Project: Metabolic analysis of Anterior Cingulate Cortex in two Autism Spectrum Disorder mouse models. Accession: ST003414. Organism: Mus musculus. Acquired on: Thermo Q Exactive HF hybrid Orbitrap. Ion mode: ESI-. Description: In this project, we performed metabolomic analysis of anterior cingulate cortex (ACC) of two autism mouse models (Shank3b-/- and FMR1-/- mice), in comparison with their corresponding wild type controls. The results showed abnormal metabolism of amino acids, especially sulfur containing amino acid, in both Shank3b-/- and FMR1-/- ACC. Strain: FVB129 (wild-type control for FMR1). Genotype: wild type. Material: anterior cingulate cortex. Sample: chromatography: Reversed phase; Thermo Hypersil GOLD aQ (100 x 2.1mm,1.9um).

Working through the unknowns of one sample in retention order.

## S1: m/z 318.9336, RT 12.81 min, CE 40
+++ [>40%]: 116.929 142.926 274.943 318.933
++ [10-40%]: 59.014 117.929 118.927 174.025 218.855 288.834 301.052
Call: Likely inorganic or metal-containing ion. (p = 0.80) The spectrum may be mixed.

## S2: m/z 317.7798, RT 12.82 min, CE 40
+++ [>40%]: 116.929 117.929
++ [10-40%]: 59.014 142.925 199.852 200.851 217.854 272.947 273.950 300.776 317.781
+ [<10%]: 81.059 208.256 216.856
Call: Likely inorganic or metal-containing ion. (p = 0.80) The spectrum may be mixed.

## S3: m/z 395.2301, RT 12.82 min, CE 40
+++ [>40%]: 59.014 [C2H3O2-]
++ [10-40%]: 79.297 88.175 114.160 129.552 302.291 316.658
Call: Tentative composition C18H35O9-. This scan alone may not settle the call. (p = 0.72)

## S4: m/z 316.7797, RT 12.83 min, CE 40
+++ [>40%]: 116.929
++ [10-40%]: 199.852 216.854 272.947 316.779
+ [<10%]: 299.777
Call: Likely inorganic or metal-containing ion. (p = 0.80)

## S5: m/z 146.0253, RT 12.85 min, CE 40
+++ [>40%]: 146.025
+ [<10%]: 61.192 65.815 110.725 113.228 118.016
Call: Tentative composition C8H4NO2-. This scan alone may not settle the call.

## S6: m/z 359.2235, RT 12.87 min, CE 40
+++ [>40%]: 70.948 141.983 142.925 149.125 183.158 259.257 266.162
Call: Tentative composition C22H31O4-. Some main peaks are unassigned, so the spectrum may be mixed.

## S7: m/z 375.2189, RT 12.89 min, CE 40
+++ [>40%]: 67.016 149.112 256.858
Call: Tentative composition C22H31O5-. Some main peaks are unassigned, so the spectrum may be mixed.

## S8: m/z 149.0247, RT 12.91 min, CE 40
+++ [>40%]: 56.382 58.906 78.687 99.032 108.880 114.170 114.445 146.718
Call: Ion formula C8H5O3-; adduct and structure open. Some main peaks are unassigned, so the spectrum may be mixed.
